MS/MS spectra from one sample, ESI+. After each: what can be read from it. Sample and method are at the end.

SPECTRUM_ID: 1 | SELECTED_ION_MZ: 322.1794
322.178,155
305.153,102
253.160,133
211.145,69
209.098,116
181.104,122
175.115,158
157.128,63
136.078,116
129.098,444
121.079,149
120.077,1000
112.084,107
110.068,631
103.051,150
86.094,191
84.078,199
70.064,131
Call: Ion formula C16H24N3O4+; adduct and structure open. This scan alone may not settle the call. tR 2.8 min.

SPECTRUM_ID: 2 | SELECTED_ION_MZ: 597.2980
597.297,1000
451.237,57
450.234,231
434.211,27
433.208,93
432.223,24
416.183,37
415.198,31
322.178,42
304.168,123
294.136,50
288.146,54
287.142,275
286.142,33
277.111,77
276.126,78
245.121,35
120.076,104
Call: Formula candidates: C28H45N4O8S+ 0.15. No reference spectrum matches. tR 2.7 min.

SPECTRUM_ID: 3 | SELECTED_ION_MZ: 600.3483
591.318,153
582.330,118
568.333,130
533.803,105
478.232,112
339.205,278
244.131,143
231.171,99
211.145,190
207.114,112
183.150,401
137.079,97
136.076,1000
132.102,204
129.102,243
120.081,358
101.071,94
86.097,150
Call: Low-mass fragments fit 101.071 C4H9N2O+, 86.097 C5H12N+. No confident formula. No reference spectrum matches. tR 4.1 min.

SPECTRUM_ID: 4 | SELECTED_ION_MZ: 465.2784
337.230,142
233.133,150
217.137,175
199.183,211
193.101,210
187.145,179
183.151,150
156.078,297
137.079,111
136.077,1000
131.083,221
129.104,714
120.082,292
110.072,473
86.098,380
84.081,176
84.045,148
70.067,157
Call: Low-mass fragments fit 86.098 C5H12N+, 84.081 C5H10N+, 84.045 C4H6NO+. No confident formula. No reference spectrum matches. tR 3.4 min.

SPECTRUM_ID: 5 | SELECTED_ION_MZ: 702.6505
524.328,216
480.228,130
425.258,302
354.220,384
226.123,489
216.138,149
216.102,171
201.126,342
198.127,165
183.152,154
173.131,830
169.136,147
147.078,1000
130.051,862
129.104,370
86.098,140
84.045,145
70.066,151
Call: Low-mass fragments fit 86.098 C5H12N+, 84.045 C4H6NO+, 70.066 C4H8N+. No confident formula. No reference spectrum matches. tR 3.4 min.

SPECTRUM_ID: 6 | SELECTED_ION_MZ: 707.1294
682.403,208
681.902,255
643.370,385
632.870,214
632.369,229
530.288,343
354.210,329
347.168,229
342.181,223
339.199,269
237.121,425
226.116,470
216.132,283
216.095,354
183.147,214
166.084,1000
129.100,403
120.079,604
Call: No confident formula. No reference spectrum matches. tR 3.6 min.

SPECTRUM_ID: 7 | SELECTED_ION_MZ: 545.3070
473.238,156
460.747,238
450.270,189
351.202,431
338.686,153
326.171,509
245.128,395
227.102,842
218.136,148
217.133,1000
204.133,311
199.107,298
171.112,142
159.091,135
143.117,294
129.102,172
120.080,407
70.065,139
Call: Best ion formula, uncertain: C27H41N6O6+. This scan alone may not settle the call. tR 3.7 min.
Annotated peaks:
70.065 C4H8N+
159.091 C10H11N2+
171.112 C8H15N2O2+
199.107 C9H15N2O3+
204.133 C8H18N3O3+
217.133 C13H17N2O+
227.102 C10H15N2O4+
245.128 C14H17N2O2+
326.171 C15H24N3O5+
351.202 C17H27N4O4+
450.270 C22H36N5O5+
473.238 C24H33N4O6+
Ranked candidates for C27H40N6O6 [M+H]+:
CC(C)CC(NC(=O)C(NC(=O)C(CCC(N)=O)NC(=O)C(N)Cc1c[nH]c2ccccc12)C(C)C)C(=O)O (in silico), p=0.08
CCC(C)C(NC(=O)C(NC(=O)C(CCC(N)=O)NC(=O)C(N)Cc1c[nH]c2ccccc12)C(C)C)C(=O)O (in silico), p=0.04
something else, p=0.88

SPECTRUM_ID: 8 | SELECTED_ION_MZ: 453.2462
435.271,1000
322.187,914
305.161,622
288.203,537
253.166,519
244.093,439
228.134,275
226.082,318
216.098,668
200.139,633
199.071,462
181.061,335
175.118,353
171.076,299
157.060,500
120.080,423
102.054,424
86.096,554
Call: Low-mass fragments fit 102.054 C4H8NO2+, 86.096 C5H12N+. No confident formula. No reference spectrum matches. tR 3.5 min.

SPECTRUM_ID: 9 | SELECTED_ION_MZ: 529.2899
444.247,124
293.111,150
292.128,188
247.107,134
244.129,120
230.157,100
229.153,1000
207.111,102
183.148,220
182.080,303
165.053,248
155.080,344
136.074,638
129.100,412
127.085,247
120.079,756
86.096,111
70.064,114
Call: Low-mass fragments fit 86.096 C5H12N+, 70.064 C4H8N+. No confident formula. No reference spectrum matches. tR 3.7 min.

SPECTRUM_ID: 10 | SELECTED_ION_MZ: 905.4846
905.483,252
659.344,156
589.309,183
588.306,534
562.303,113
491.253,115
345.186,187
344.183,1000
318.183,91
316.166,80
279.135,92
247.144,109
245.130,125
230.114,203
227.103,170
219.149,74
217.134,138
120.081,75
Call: Tentatively CC(NC(=O)C(NC(=O)C(N)Cc1ccccc1)C(C)C)C(=O)N1CCCC1C(=O)NC(Cc1ccccc1)C(=O)N1CCCC1C(=O)NC(CCC(=O)O)C(=O)NC(C(=O)O)C(C)C or a related isomer (C46H64N8O11, [M+H]+). Class: Carboxylic acids and derivatives. tR 4.1 min.
Annotated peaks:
217.134 C13H17N2O+
219.149 C13H19N2O+
247.144 C14H19N2O2+
316.166 C17H22N3O3+
905.483 precursor
Ranked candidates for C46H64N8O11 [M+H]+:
CC(NC(=O)C(NC(=O)C(N)Cc1ccccc1)C(C)C)C(=O)N1CCCC1C(=O)NC(Cc1ccccc1)C(=O)N1CCCC1C(=O)NC(CCC(=O)O)C(=O)NC(C(=O)O)C(C)C, p=0.64
something else, p=0.36

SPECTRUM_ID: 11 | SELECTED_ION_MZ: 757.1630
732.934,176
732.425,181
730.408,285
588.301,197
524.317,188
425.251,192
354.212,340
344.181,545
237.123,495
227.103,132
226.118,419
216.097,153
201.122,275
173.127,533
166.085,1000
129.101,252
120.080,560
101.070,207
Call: Low-mass fragments fit 101.070 C4H9N2O+. No confident formula. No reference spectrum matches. tR 3.7 min.

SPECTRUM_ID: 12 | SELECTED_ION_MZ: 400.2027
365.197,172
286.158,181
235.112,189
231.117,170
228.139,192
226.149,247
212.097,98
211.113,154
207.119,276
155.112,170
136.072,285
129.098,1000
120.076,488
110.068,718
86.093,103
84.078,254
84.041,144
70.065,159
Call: Low-mass fragments fit 70.065 C4H8N+. No confident formula. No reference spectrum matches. tR 2.8 min.

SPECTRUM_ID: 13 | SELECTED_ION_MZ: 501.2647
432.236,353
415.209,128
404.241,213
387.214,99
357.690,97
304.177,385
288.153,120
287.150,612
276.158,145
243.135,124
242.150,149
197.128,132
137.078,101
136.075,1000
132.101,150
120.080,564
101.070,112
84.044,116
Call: Low-mass fragments fit 101.070 C4H9N2O+, 84.044 C4H6NO+. No confident formula. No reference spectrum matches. tR 3.5 min.

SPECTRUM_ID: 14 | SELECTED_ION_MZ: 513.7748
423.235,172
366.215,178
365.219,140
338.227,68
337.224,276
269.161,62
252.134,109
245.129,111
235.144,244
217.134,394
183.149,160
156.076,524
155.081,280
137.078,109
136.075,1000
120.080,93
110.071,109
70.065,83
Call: Low-mass fragments fit 70.065 C4H8N+. No confident formula. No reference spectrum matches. tR 3.5 min.

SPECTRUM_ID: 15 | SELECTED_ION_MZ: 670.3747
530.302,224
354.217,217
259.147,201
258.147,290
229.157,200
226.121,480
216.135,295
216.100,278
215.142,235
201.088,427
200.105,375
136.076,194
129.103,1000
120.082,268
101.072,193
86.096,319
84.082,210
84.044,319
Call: Low-mass fragments fit 86.096 C5H12N+, 84.082 C5H10N+, 84.044 C4H6NO+. No confident formula. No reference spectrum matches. tR 3.4 min.

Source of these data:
Organism: Mus musculus
Instrument: impact
Study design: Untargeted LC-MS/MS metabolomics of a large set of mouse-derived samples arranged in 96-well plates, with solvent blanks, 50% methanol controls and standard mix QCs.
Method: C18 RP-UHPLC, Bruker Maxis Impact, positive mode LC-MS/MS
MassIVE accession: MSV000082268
